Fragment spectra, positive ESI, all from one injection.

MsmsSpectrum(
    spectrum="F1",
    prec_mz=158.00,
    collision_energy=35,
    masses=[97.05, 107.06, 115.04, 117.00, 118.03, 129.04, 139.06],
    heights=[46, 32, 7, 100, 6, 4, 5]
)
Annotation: Likely inorganic or metal-containing ion. A better scan would help confirm this. RT = 3.7 min

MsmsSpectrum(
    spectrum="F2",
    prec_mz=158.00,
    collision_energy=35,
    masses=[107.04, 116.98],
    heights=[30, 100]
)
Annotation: Likely inorganic or metal-containing ion. A better scan would help confirm this. RT = 3.8 min

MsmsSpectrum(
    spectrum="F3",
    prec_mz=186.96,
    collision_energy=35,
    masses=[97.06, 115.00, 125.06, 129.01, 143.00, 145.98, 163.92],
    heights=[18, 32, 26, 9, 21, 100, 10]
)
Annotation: Likely inorganic or metal-containing ion. A better scan would help confirm this. RT = 3.6 min

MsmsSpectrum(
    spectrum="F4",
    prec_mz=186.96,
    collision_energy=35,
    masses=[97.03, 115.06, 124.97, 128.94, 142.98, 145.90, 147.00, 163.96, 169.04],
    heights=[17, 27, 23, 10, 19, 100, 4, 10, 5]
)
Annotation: Likely inorganic or metal-containing ion. A better scan would help confirm this. RT = 3.6 min

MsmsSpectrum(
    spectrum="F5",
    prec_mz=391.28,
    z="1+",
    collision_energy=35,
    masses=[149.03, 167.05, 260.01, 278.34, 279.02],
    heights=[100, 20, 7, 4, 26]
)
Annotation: Ion formula probably C24H39O4+. RT = 3.7 min

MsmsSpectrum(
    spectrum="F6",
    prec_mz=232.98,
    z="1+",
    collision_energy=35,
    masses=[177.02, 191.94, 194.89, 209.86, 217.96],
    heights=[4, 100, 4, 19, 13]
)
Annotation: Likely inorganic or metal-containing ion. A better scan would help confirm this. RT = 3.8 min

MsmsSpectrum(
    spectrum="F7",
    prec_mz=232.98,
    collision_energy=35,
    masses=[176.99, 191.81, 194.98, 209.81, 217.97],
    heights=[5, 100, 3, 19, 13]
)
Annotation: Likely inorganic or metal-containing ion. RT = 3.6 min

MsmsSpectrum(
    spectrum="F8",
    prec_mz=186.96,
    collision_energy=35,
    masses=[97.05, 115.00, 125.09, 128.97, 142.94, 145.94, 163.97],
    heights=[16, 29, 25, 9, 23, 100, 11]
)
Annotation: Likely inorganic or metal-containing ion. A better scan would help confirm this. RT = 3.8 min

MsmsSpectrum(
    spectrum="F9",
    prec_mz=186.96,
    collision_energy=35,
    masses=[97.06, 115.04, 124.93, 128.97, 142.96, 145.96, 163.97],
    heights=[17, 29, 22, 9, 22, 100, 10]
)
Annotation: Likely inorganic or metal-containing ion. RT = 3.7 min

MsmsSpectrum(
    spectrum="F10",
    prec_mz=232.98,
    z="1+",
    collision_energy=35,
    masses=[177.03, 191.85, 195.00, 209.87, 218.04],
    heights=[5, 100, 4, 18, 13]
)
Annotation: Likely inorganic or metal-containing ion. A better scan would help confirm this. RT = 3.9 min

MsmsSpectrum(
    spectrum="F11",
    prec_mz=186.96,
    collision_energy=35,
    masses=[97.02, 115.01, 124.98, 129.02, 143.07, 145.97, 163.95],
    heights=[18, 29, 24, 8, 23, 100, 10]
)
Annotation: Likely inorganic or metal-containing ion. A better scan would help confirm this. RT = 3.7 min

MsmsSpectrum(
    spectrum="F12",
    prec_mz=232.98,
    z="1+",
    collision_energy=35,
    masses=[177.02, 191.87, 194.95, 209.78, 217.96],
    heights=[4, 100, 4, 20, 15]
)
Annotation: Likely inorganic or metal-containing ion. A better scan would help confirm this. RT = 3.6 min

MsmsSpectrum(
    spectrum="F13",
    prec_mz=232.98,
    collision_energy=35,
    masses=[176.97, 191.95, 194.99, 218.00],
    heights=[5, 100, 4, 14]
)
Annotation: Likely inorganic or metal-containing ion. A better scan would help confirm this. RT = 3.7 min

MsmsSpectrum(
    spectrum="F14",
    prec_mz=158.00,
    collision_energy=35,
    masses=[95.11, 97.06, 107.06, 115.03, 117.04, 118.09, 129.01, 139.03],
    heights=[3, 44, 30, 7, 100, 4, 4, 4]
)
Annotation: Likely inorganic or metal-containing ion. A better scan would help confirm this. RT = 3.7 min

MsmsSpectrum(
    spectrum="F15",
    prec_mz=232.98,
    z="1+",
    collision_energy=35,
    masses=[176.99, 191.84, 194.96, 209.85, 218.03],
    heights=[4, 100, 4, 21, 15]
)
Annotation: Likely inorganic or metal-containing ion. RT = 3.7 min

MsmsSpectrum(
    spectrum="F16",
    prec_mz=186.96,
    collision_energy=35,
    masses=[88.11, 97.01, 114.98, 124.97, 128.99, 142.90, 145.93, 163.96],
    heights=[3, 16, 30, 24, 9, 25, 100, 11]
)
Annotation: Likely inorganic or metal-containing ion. RT = 3.9 min

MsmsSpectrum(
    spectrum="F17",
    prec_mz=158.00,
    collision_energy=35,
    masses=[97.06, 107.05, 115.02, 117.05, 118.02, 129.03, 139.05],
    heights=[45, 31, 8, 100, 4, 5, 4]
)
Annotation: Likely inorganic or metal-containing ion. A better scan would help confirm this. RT = 3.6 min

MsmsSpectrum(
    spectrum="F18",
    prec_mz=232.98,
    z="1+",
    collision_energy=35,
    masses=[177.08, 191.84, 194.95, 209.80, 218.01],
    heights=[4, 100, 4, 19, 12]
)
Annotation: Likely inorganic or metal-containing ion. RT = 3.6 min

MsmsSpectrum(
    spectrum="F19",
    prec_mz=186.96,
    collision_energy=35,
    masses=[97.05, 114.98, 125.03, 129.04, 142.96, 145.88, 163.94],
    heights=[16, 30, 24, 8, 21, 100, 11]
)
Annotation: Likely inorganic or metal-containing ion. A better scan would help confirm this. RT = 3.6 min

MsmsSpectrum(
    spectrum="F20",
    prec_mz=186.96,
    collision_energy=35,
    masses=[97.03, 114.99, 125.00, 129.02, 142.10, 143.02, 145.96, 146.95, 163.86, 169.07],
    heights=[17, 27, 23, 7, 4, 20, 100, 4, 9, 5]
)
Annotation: Likely inorganic or metal-containing ion. A better scan would help confirm this. RT = 3.8 min

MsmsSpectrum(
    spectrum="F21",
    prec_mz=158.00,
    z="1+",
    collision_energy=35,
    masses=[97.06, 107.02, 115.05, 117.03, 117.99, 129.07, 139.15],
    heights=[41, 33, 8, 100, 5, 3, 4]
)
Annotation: Likely inorganic or metal-containing ion. A better scan would help confirm this. RT = 3.8 min

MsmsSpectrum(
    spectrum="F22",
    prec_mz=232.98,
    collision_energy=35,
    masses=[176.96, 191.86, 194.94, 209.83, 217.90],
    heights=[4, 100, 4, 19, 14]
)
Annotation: Likely inorganic or metal-containing ion. A better scan would help confirm this. RT = 3.8 min

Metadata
Listed for the study as a whole: Physcomitrium patens, blank sample
Instrument: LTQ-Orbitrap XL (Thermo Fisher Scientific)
This injection: tissue: gametophore; treatment: 18O treatment; strain: Gransden; organism: Physcomitrium patens
Data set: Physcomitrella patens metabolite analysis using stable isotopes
